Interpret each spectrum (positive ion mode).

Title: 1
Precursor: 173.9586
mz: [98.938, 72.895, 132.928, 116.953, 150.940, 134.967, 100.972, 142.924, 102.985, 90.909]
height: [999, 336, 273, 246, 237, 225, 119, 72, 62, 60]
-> Reads as inorganic or metal-containing ion. tR 13 s.

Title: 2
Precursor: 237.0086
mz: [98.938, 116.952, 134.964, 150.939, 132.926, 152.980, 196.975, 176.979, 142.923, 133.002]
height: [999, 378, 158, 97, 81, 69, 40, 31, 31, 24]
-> Reads as inorganic or metal-containing ion. tR 13 s.

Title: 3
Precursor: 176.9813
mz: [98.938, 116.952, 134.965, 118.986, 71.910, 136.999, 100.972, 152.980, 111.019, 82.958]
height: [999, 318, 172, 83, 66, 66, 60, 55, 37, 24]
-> Reads as inorganic or metal-containing ion. tR 14 s.

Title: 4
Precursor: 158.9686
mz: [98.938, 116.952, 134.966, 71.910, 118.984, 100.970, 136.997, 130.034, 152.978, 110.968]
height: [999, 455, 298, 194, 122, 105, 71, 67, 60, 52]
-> Reads as inorganic or metal-containing ion. tR 15 s.

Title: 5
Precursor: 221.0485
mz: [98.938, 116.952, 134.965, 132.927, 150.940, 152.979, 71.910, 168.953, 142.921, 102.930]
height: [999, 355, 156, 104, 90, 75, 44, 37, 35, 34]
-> Reads as inorganic or metal-containing ion. tR 25 s.

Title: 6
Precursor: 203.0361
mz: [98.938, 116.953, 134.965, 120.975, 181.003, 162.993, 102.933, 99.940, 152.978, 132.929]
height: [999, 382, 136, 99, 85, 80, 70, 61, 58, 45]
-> Reads as inorganic or metal-containing ion. tR 26 s.

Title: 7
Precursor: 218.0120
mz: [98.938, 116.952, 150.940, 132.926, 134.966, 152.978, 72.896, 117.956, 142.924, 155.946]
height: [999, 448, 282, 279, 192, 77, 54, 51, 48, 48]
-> Reads as inorganic or metal-containing ion. tR 34 s.

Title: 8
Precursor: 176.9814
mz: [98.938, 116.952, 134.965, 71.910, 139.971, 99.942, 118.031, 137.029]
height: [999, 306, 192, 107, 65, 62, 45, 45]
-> Reads as inorganic or metal-containing ion. tR 42 s.

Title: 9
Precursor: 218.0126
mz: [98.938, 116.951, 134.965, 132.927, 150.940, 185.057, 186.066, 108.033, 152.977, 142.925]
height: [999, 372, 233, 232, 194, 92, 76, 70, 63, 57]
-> Reads as inorganic or metal-containing ion. tR 56 s.

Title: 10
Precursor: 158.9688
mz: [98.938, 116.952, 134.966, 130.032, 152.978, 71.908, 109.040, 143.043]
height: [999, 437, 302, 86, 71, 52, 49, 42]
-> Reads as inorganic or metal-containing ion. tR 64 s.

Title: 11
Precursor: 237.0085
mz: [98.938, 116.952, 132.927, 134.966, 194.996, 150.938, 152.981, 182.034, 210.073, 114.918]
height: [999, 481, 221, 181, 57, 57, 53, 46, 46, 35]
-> Reads as inorganic or metal-containing ion. tR 69 s.

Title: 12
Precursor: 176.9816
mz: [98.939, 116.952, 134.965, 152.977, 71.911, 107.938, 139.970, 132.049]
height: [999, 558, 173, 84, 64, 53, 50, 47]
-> Reads as inorganic or metal-containing ion. tR 75 s.

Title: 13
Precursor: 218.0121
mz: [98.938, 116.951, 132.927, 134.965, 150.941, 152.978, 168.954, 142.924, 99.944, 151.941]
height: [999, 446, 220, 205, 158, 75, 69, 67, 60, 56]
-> Reads as inorganic or metal-containing ion. tR 88 s.

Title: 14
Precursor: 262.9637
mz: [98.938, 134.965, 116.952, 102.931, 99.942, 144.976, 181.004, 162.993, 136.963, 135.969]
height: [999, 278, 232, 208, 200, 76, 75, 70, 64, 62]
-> Reads as inorganic or metal-containing ion. tR 96 s.

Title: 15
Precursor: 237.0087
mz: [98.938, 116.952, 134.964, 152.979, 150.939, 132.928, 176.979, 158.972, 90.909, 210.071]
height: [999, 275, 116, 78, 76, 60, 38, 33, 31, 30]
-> Reads as inorganic or metal-containing ion. tR 104 s.

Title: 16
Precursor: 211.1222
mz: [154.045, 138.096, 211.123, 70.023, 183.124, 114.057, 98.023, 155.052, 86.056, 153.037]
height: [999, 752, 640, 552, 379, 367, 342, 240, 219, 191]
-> No formula scored well. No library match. tR 110 s.

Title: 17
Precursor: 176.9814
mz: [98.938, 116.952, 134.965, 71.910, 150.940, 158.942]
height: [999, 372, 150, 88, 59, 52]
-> Reads as inorganic or metal-containing ion. tR 111 s.

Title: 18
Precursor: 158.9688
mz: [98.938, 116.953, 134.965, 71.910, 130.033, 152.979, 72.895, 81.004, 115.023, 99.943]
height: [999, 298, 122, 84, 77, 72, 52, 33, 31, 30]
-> Reads as inorganic or metal-containing ion. tR 120 s.

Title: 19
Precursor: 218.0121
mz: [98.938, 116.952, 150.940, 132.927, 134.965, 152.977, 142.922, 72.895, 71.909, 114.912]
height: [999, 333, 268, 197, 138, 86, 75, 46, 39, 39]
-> Reads as inorganic or metal-containing ion. tR 128 s.

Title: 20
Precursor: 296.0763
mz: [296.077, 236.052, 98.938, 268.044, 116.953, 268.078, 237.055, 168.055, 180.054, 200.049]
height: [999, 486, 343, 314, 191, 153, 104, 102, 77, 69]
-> Neutral losses: C2H4 to 268.044. Low-mass fragments fit 168.055 C10H6N3+. No formula scored well. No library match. tR 130 s.

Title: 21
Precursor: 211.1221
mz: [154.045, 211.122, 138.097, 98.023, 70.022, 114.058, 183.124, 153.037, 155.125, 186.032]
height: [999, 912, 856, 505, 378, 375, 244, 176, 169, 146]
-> No formula scored well. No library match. tR 158 s.

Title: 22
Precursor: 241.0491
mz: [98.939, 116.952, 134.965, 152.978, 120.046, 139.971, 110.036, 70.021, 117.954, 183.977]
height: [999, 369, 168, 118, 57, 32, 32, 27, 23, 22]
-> Reads as inorganic or metal-containing ion. tR 174 s.

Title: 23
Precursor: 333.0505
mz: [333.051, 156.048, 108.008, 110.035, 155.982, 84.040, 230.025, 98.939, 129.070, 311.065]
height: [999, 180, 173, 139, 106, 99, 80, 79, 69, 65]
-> Reads as inorganic or metal-containing ion. This scan alone may not settle the call. tR 198 s.

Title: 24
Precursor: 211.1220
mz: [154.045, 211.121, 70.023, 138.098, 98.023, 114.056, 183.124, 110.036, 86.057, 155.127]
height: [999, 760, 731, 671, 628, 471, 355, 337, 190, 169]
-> No formula scored well. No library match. tR 206 s.

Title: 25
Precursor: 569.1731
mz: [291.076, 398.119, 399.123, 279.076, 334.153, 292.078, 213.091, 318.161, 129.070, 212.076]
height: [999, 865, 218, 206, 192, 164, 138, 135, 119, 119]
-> Low-mass fragments fit 129.070 C10H9+. No formula scored well. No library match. tR 206 s.

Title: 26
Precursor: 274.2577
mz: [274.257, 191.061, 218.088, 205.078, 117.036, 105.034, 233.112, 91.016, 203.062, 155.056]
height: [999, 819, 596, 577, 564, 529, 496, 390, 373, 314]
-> No formula scored well. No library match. tR 257 s.

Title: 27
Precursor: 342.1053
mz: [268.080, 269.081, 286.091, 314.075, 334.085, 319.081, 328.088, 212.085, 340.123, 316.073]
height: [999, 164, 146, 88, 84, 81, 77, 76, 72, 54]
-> No formula scored well. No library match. tR 268 s.

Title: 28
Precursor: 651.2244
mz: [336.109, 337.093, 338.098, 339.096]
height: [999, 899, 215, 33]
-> Tentative formulas, best first: C26H39N2O17+ (100% of fragment height). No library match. tR 282 s.

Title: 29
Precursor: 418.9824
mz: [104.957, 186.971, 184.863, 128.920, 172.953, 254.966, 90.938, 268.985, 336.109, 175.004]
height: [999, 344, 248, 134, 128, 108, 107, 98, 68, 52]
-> Reads as inorganic or metal-containing ion. tR 376 s.

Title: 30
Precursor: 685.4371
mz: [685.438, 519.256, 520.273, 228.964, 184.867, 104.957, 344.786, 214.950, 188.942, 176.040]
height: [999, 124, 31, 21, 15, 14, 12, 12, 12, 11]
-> Best ion formula, uncertain: C42H63NaO4P+. Another ion of the same compound would help confirm this. tR 397 s.

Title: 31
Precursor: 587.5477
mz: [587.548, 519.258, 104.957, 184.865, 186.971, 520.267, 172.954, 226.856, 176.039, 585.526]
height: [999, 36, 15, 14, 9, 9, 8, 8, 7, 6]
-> Reads as inorganic or metal-containing ion. This scan alone may not settle the call. tR 434 s.

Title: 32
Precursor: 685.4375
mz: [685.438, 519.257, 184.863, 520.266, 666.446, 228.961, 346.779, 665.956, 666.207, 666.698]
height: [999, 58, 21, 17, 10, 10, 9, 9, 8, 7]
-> Best ion formula, uncertain: C42H63NaO4P+. Another ion of the same compound would help confirm this. tR 434 s.

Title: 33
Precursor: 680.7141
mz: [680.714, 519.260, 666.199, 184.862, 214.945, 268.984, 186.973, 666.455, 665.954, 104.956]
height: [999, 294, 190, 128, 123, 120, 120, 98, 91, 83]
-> Reads as inorganic or metal-containing ion. This scan alone may not settle the call. tR 435 s.

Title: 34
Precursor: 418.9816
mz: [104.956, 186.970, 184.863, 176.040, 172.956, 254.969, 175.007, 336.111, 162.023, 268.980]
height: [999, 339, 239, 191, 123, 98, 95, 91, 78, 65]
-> Reads as inorganic or metal-containing ion. tR 478 s.

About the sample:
Acquired on: impact HD
Run type: pooled QC
Project: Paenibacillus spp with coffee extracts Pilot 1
